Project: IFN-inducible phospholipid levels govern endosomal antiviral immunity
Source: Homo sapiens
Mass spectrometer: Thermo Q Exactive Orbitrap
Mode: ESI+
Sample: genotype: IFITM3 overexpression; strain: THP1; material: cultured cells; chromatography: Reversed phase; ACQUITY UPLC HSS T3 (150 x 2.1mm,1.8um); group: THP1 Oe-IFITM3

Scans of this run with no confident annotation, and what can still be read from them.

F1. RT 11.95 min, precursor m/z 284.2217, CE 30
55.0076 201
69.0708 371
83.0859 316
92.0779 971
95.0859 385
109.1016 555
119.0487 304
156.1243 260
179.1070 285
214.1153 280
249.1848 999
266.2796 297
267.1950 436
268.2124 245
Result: Best ion formula, uncertain: C16H30NO3+.

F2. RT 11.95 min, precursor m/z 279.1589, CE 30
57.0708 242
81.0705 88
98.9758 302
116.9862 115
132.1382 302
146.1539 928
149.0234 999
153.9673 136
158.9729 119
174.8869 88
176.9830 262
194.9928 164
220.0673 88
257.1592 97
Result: Tentatively Dibutyl phthalate, CCCCOC(=O)c1ccccc1C(=O)OCCCC or a related isomer (C16H22O4, [M+H]+). Much of the strong signal is not assigned to this ion.

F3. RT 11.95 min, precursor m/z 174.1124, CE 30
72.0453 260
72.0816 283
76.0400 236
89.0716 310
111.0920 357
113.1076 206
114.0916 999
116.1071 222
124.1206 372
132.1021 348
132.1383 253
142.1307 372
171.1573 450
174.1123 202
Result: C8H16NO3+; most likely C8H15NO3 as [M+H]+. No structure assigned. Confidence 0.79.
Peaks:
  174.1123 = C8H16NO3+ precursor
  132.1021 = C6H14NO2+ (loss of C2H2O)
  116.1071 = C6H14NO+ (loss of C2H2O2)
  114.0916 = C6H12NO+ (loss of C2H4O2)
  76.0400 = C2H6NO2+ (loss of C6H10O)
  72.0816 = C4H10N+ (loss of C4H6O3)
  72.0453 = C3H6NO+ (loss of C5H10O2)

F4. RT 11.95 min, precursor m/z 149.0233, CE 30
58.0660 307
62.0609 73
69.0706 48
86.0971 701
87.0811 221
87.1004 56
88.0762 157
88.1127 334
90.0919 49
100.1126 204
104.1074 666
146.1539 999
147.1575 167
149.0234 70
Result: Formula: undetermined. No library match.

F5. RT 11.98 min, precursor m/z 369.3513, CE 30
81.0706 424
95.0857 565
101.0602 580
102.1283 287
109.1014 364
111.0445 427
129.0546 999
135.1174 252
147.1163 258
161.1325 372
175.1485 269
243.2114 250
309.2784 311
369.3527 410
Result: Composition C27H45+; not identified further. This scan alone may not settle the call.

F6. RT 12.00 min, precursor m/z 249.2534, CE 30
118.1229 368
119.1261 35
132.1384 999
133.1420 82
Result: Small ions: 132.1384 C7H18NO+, 118.1229 C6H16NO+. Formula: undetermined. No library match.

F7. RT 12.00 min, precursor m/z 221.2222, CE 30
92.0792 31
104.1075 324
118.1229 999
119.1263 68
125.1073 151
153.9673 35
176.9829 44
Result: Small ions: 118.1229 C6H16NO+, 104.1075 C5H14NO+. Formula: undetermined. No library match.

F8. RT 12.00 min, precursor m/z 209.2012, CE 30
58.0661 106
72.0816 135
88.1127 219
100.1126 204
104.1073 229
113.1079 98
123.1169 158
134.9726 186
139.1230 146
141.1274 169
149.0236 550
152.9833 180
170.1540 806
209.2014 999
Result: Best ion formula, uncertain: C13H25N2+. The call may need more than this one scan. Much of the strong signal is not assigned to this ion.
